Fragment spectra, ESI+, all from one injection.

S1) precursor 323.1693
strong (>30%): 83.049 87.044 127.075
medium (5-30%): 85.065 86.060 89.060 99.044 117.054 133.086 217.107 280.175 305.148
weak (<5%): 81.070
Best ion formula, uncertain: C14H27O8+. RT = 1.4 min.
Possible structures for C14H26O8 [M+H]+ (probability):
0.05 CCC1CC(O)C(O)C(OCC2OC(C)C(O)C(O)C2O)O1
0.03 COC1CC(O)OC(C)C1OC1OC(C)C(O)C(OC)C1O
0.03 CC1OC(C)C(OC2OC(CO)C(O)C(O)C2C)C(O)C1O
0.89 not listed
Annotated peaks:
217.107 C10H17O5+
133.086 C6H13O3+
127.075 C7H11O2+
117.054 C5H9O3+
99.044 C5H7O2+
89.060 C4H9O2+
87.044 C4H7O2+
85.065 C5H9O+
83.049 C5H7O+
81.070 C6H9+

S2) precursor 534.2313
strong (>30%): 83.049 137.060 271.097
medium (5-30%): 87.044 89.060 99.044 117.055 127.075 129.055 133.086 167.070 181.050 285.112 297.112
C27H36NO10+; most likely C27H32O10 as [M+NH4]+. No structure assigned. RT = 2.7 min.
Possible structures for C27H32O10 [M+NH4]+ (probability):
0.32 COc1cc(C(O)C(CO)Oc2ccc(C(O)C(CO)c3ccc(O)c(OC)c3)cc2OC)ccc1O
0.06 COc1cc(C(O)C(CO)Oc2ccc(C(O)C(CO)Oc3ccccc3OC)cc2OC)ccc1O
0.62 not listed
Annotated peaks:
297.112 C18H17O4+
285.112 C17H17O4+
271.097 C16H15O4+
181.050 C9H9O4+
167.070 C9H11O3+
137.060 C8H9O2+
133.086 C6H13O3+
129.055 C6H9O3+
127.075 C7H11O2+
117.055 C5H9O3+
99.044 C5H7O2+
89.060 C4H9O2+
87.044 C4H7O2+
83.049 C5H7O+

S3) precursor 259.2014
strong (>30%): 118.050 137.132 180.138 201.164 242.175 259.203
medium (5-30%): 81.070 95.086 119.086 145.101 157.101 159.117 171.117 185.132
Best ion formula, uncertain: C13H27N2O3+. RT = 3.7 min.
Annotated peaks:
259.203 C13H27N2O3+ (precursor)
242.175 C13H24NO3+
180.138 C11H18NO+
159.117 C12H15+
145.101 C11H13+
137.132 C10H17+
119.086 C9H11+
118.050 C4H8NO3+
95.086 C7H11+
81.070 C6H9+

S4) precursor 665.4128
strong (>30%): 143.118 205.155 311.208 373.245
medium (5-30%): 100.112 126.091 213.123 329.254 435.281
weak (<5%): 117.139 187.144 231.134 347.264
Low-mass fragments fit 143.118 C7H15N2O+, 126.091 C7H12NO+, 100.112 C6H14N+. Ranked ion formulas (unconfirmed): C34H57N4O9+, score 0.09. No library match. RT = 3.8 min

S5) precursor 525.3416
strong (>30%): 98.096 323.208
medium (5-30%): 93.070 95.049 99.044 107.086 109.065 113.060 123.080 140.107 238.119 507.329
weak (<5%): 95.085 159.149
Low-mass fragments fit 140.107 C8H14NO+, 123.080 C8H11O+, 113.060 C6H9O2+, 109.065 C7H9O+, 107.086 C8H11+, 99.044 C5H7O2+, 98.096 C6H12N+, 95.049 C6H7O+, 93.070 C7H9+. No formula scored well. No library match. RT = 3.9 min

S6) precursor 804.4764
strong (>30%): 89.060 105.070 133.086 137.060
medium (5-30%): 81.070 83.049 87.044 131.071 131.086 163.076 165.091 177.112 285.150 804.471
Low-mass fragments fit 133.086 C6H13O3+, 131.086 C10H11+, 131.071 C6H11O3+, 105.070 C8H9+, 89.060 C4H9O2+, 87.044 C4H7O2+, 83.049 C5H7O+, 81.070 C6H9+. Possible markers: 133.086 (polyethylene glycol unit), 89.060 (polyethylene glycol unit). No formula scored well. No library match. RT = 4.5 min

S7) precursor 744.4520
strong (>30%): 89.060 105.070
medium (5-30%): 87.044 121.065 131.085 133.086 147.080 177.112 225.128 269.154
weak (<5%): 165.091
C38H66NO13+; most likely C38H62O13 as [M+NH4]+. No structure assigned. RT = 5.2 min.
Annotated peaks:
269.154 C18H21O2+
225.128 C16H17O+
177.112 C8H17O4+
165.091 C10H13O2+
147.080 C10H11O+
133.086 C6H13O3+
131.085 C10H11+
121.065 C8H9O+
105.070 C8H9+
89.060 C4H9O2+
87.044 C4H7O2+

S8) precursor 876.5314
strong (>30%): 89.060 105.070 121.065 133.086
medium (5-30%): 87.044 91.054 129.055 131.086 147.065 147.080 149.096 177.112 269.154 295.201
C44H78NO16+; most likely C44H74O16 as [M+NH4]+. No structure assigned. RT = 5.3 min.
Annotated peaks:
269.154 C18H21O2+
177.112 C8H17O4+
149.096 C10H13O+
147.080 C10H11O+
147.065 C6H11O4+
133.086 C6H13O3+
131.086 C10H11+
129.055 C6H9O3+
121.065 C8H9O+
105.070 C8H9+
91.054 C7H7+
89.060 C4H9O2+
87.044 C4H7O2+

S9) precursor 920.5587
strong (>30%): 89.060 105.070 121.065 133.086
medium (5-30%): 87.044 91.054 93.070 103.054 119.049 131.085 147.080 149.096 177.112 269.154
C46H82NO17+; most likely C46H78O17 as [M+NH4]+. No structure assigned. RT = 5.3 min.
Annotated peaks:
269.154 C18H21O2+
177.112 C8H17O4+
149.096 C10H13O+
147.080 C10H11O+
133.086 C6H13O3+
131.085 C10H11+
121.065 C8H9O+
119.049 C8H7O+
105.070 C8H9+
103.054 C8H7+
93.070 C7H9+
91.054 C7H7+
89.060 C4H9O2+
87.044 C4H7O2+

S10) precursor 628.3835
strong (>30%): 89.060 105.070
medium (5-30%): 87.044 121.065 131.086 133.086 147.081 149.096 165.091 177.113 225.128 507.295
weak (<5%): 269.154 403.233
Best ion formula, uncertain: C36H54NO8+. A better scan would help confirm this. RT = 6.2 min.
Annotated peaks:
507.295 C28H43O8+
403.233 C20H35O8+
269.154 C18H21O2+
225.128 C16H17O+
165.091 C10H13O2+
149.096 C10H13O+
147.081 C10H11O+
131.086 C10H11+
121.065 C8H9O+
105.070 C8H9+
87.044 C4H7O2+

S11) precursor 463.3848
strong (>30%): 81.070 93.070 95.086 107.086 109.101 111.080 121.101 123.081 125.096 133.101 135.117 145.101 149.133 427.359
Low-mass fragments fit 149.133 C11H17+, 145.101 C11H13+, 135.117 C10H15+, 133.101 C10H13+, 125.096 C8H13O+, 123.081 C8H11O+, 121.101 C9H13+, 111.080 C7H11O+, 109.101 C8H13+, 107.086 C8H11+, 95.086 C7H11+, 93.070 C7H9+, 81.070 C6H9+. No formula scored well. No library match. RT = 6.6 min

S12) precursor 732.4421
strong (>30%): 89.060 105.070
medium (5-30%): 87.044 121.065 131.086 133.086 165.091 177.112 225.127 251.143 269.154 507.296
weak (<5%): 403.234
Low-mass fragments fit 133.086 C6H13O3+, 131.086 C10H11+, 121.065 C8H9O+, 105.070 C8H9+, 89.060 C4H9O2+, 87.044 C4H7O2+. Possible markers: 133.086 (polyethylene glycol unit), 89.060 (polyethylene glycol unit). No formula scored well. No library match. RT = 6.9 min

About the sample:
Organism listed for the study: Homo sapiens
Acquired on: Q Exactive
Study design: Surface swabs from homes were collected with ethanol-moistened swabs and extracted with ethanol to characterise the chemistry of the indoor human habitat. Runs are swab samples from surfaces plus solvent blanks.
Setting: house
Material: surface swab
Extract: ethanol
Data set: Homechem LCMS data
Tags: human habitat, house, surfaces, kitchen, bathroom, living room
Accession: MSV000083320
